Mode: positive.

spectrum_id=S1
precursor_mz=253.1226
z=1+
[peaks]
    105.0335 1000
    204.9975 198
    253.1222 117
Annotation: Ion C17H17O2+, likely [M+H]+ of C17H16O2; structure open. RT 623 s.
Peak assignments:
  105.0335 C7H5O+
  253.1222 precursor

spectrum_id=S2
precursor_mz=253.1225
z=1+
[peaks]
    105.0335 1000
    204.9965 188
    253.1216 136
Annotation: Tentative composition C17H17O2+. RT 628 s.
Peak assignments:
  105.0335 C7H5O+
  253.1216 precursor

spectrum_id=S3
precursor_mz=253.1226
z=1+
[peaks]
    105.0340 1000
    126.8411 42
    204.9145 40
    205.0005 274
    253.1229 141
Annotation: Tentative composition C17H17O2+. This scan alone may not settle the call. RT 631 s.
Peak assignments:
  105.0340 C7H5O+
  253.1229 precursor

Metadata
Sample origin: Chrysotila carterae
MS platform: LTQ Orbitrap
Extract: ethyl acetate
Material: microalgal culture extract
Strain: CCAP 961-2
Dataset: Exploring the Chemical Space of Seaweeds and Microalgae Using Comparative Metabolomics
